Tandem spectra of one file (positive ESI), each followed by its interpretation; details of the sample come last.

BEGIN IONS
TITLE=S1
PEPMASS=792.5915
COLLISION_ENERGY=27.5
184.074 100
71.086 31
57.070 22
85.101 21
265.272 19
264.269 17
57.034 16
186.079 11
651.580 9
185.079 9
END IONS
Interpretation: Best ion formula, uncertain: C46H83NO7P+. A better scan would help confirm this. Estimated probability 0.73. It comes off at 13.5 min.
Annotated peaks: 57.034 C3H5O+; 57.070 C4H9+; 71.086 C5H11+; 85.101 C6H13+; 184.074 C5H15NO4P+; 264.269 C18H34N+

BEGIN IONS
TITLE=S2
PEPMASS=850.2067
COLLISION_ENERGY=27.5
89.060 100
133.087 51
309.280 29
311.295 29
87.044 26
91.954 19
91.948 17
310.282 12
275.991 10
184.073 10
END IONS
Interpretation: Small ions: 89.060 C4H9O2+, 87.044 C4H7O2+. Possible markers: 89.060 (polyethylene glycol unit). It comes off at 3.9 min.

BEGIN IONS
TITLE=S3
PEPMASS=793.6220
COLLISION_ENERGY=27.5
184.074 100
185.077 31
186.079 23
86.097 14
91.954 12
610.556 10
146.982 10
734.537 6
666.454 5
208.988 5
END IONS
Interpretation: Best ion formula, uncertain: C44H87N2NaO6P+. Another ion of the same compound would help confirm this. Estimated probability 0.72. It comes off at 12.0 min.
Annotated peaks: 86.097 C5H12N+; 146.982 C2H5NaO4P+

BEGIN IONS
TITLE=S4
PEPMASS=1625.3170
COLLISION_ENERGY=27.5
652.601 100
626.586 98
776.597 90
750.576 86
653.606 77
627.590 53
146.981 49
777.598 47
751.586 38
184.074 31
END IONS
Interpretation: Ion formula C90H184N3O16P2+; adduct and structure open. Another ion of the same compound would help confirm this. Some main peaks are unassigned, so the spectrum may be mixed. It comes off at 15.1 min.

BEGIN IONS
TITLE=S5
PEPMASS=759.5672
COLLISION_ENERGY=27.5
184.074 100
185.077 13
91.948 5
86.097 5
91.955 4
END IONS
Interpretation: Probably PC 34:2, C42H80NO8P, as [M+H]+. The selected precursor is its M+1 isotope peak. Estimated probability 0.81. It comes off at 11.3 min.

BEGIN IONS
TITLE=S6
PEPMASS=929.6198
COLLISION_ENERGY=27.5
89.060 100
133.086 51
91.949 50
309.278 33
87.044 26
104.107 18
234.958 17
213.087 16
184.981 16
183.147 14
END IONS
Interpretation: Small ions: 104.107 C5H14NO+, 89.060 C4H9O2+, 87.044 C4H7O2+. Possible markers: 104.107 (choline), 89.060 (polyethylene glycol unit). It comes off at 4.1 min.

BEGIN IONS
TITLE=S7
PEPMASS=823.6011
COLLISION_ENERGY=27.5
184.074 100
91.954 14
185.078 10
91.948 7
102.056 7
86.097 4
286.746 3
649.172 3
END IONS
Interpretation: Ion formula C47H85NO8P+; adduct and structure open. Class: Glycerophospholipids. The selected precursor is its M+1 isotope peak. Estimated probability 0.94. The spectrum may be mixed. It comes off at 8.3 min.

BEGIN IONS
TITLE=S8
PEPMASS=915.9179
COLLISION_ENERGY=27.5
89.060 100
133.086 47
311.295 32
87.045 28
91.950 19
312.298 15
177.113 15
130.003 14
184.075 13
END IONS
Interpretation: Small ions: 89.060 C4H9O2+, 87.045 C4H7O2+. Possible markers: 89.060 (polyethylene glycol unit). It comes off at 3.9 min.

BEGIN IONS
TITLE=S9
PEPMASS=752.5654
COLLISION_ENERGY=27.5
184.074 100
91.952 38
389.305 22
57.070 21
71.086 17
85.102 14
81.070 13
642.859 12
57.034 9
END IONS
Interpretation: Small ions: 85.102 C6H13+, 81.070 C6H9+, 71.086 C5H11+, 57.070 C4H9+, 57.034 C3H5O+. It comes off at 11.6 min.

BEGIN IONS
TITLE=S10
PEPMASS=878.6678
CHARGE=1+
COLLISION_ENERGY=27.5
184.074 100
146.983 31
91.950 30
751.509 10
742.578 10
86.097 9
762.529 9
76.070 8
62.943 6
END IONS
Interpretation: Best ion formula, uncertain: C51H93NO8P+. It comes off at 12.1 min.
Annotated peaks: 86.097 C5H12N+; 184.074 C5H15NO4P+

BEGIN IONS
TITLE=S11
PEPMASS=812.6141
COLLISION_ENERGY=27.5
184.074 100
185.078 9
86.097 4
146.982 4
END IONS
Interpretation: C46H87NO8P+; most likely C46H86NO8P as [M+H]+. No structure assigned. Class: Glycerophospholipids. Estimated probability 0.89. The spectrum may be mixed. It comes off at 13.5 min.
Annotated peaks: 86.097 C5H12N+; 184.074 C5H15NO4P+

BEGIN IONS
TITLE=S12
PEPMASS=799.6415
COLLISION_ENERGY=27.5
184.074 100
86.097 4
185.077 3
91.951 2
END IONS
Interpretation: Lipid PC O-38:3 (C46H88NO7P, [M+H]+); chains and positions are not fixed. The selected precursor is its M+1 isotope peak. Estimated probability 0.93. The spectrum may be mixed. It comes off at 13.7 min.

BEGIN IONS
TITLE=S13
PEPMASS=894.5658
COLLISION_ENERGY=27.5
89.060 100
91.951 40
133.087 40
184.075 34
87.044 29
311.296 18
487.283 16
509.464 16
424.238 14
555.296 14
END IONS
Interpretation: Small ions: 89.060 C4H9O2+, 87.044 C4H7O2+. Possible markers: 89.060 (polyethylene glycol unit). The spectrum may be mixed. It comes off at 3.9 min.

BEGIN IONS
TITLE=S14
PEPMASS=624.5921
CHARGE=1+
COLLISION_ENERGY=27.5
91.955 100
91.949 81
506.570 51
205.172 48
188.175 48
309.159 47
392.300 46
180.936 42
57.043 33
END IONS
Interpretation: Best ion formula, uncertain: C39H78NO4+. Some main peaks are unassigned, so the spectrum may be mixed. It comes off at 16.9 min.

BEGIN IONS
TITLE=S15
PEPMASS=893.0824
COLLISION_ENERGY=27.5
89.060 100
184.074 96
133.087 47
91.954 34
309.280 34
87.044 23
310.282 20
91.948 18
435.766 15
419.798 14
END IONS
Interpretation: Small ions: 89.060 C4H9O2+, 87.044 C4H7O2+. Possible markers: 89.060 (polyethylene glycol unit). The spectrum may be mixed. It comes off at 3.9 min.

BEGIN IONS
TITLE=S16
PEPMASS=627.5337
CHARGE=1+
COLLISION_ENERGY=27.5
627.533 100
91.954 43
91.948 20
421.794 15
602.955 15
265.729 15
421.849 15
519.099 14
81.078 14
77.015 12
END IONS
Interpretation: Reads as inorganic or metal-containing ion. Estimated probability 0.65. It comes off at 15.8 min.

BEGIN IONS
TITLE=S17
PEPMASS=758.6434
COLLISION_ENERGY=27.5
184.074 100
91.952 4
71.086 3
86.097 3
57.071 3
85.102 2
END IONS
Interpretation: Best ion formula, uncertain: C44H89NO6P+. Estimated probability 0.71. The spectrum may be mixed. It comes off at 15.7 min.
Annotated peaks: 184.074 C5H15NO4P+

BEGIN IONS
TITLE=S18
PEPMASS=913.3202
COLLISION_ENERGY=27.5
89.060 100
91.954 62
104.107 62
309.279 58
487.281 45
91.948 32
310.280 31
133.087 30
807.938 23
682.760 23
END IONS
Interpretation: Small ions: 104.107 C5H14NO+, 89.060 C4H9O2+. Possible markers: 104.107 (choline), 89.060 (polyethylene glycol unit). It comes off at 4.0 min.

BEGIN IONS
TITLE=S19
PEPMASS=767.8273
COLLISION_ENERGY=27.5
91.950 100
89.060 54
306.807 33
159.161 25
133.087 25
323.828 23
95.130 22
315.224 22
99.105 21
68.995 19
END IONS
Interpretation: Small ions: 159.161 C7H19N4+, 89.060 C4H9O2+. Possible markers: 89.060 (polyethylene glycol unit). It comes off at 4.0 min.

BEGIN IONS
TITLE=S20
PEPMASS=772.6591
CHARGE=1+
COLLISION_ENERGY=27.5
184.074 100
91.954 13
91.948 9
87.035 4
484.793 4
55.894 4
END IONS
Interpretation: A weak lead: PE O-40:0, C45H92NO7P, [M+H-H2O]+. Estimated probability 0.58. It comes off at 16.5 min.
Annotated peaks: 184.074 C5H15NO4P+

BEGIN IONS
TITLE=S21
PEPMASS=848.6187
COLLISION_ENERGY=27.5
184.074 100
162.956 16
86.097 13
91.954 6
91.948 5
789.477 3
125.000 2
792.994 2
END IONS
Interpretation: C49H87NO8P+; most likely C49H86NO8P as [M+H]+. No structure assigned. A better scan would help confirm this. Estimated probability 0.92. The spectrum may be mixed. It comes off at 10.9 min.
Annotated peaks: 86.097 C5H12N+; 184.074 C5H15NO4P+

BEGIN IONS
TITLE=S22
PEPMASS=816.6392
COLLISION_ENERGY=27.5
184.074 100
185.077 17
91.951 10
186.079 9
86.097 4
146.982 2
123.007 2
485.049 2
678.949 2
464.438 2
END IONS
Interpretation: Lipid PC 38:2 (C46H88NO8P, [M+H]+); chains and positions are not fixed. The selected precursor is its M+2 isotope peak. Estimated probability 0.90. It comes off at 12.8 min.

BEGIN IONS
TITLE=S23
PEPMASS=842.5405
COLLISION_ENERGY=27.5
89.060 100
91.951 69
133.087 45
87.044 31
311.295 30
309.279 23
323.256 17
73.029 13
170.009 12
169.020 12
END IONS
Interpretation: Small ions: 170.009 C6H4NO5+, 89.060 C4H9O2+, 87.044 C4H7O2+, 73.029 C3H5O2+. Possible markers: 89.060 (polyethylene glycol unit). It comes off at 3.8 min.

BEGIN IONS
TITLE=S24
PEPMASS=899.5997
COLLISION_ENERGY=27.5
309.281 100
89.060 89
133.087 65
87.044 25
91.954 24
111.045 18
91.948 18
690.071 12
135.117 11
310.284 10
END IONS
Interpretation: Small ions: 135.117 C10H15+, 89.060 C4H9O2+, 87.044 C4H7O2+. Possible markers: 89.060 (polyethylene glycol unit). The spectrum may be mixed. It comes off at 6.8 min.

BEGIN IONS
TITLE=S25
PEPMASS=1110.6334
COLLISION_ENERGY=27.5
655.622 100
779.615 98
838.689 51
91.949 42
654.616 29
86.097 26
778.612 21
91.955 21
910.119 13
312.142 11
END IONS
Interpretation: Small ions: 86.097 C5H12N+. Possible markers: 86.097 (leucine or isoleucine immonium). It comes off at 16.8 min.

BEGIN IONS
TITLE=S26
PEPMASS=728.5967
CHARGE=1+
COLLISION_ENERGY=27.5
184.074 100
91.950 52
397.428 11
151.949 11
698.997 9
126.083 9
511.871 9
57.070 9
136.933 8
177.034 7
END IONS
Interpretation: Best ion formula, uncertain: C42H83NO6P+. Estimated probability 0.55. It comes off at 12.1 min.
Annotated peaks: 57.070 C4H9+; 184.074 C5H15NO4P+

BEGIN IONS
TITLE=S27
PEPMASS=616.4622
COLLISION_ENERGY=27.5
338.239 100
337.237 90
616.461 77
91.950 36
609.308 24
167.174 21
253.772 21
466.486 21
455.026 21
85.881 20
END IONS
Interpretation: Best ion formula, uncertain: C36H64NaO6+. The selected precursor is its M+1 isotope peak. It comes off at 4.7 min.

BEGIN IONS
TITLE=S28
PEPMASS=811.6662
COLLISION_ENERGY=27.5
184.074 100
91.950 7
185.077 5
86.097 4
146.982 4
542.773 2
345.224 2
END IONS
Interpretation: Probably SM 42:3;O2, C47H91N2O6P, as [M+H]+. A better scan would help confirm this. Estimated probability 0.88. The spectrum may be mixed. It comes off at 14.5 min.
Annotated peaks: 86.097 C5H12N+; 184.074 C5H15NO4P+

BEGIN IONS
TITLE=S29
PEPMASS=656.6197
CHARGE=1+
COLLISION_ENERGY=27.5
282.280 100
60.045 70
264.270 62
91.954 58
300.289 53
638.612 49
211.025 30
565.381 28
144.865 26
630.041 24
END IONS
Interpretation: Losses from the precursor: H2O to 638.612. Candidate ion formulas, none certain: C40H82NO5+ 0.91. If right, neutral C40H81NO5, [M+H]+. Assuming C40H82NO5+: fragment formulas: 638.612 C40H80NO4+, 300.289 C18H38NO2+, 282.280 C18H36NO+, 264.270 C18H34N+, 60.045 C2H6NO+. It comes off at 14.3 min.

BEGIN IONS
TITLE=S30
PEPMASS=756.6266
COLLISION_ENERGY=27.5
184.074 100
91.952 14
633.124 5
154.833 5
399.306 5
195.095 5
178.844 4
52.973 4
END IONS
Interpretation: C44H87NO6P+; most likely C44H86NO6P as [M+H]+. No structure assigned. Estimated probability 0.72. It comes off at 14.7 min.
Annotated peaks: 184.074 C5H15NO4P+

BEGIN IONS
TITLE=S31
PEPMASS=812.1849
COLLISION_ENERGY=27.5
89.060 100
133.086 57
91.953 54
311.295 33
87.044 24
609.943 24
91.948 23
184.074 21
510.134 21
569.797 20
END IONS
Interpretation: Small ions: 89.060 C4H9O2+, 87.044 C4H7O2+. Possible markers: 89.060 (polyethylene glycol unit). It comes off at 3.9 min.

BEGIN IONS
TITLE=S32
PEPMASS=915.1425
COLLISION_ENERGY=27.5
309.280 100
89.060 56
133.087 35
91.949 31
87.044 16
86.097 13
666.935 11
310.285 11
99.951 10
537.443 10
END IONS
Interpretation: Small ions: 89.060 C4H9O2+, 87.044 C4H7O2+, 86.097 C5H12N+. Possible markers: 89.060 (polyethylene glycol unit). It comes off at 8.2 min.

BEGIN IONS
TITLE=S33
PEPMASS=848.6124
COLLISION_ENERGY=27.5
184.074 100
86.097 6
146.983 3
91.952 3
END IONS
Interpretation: Best ion formula, uncertain: C49H87NO8P+. The spectrum may be mixed. It comes off at 12.6 min.
Annotated peaks: 86.097 C5H12N+; 184.074 C5H15NO4P+

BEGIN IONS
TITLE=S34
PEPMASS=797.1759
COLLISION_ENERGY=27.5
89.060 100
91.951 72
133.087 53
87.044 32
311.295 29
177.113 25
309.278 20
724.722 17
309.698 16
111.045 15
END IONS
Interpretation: Small ions: 111.045 C6H7O2+, 89.060 C4H9O2+, 87.044 C4H7O2+. Possible markers: 89.060 (polyethylene glycol unit). It comes off at 3.9 min.

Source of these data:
Source: Mus musculus
Instrument: Thermo Q Exactive Orbitrap
Material: blood plasma
Treatment: vehicle
Medium: control diet
Sample metadata: sample source: Plasma; chromatography: Reversed phase; Thermo Acclaim C30 (150 x 2.1mm,3um); diet: ctrl
Project: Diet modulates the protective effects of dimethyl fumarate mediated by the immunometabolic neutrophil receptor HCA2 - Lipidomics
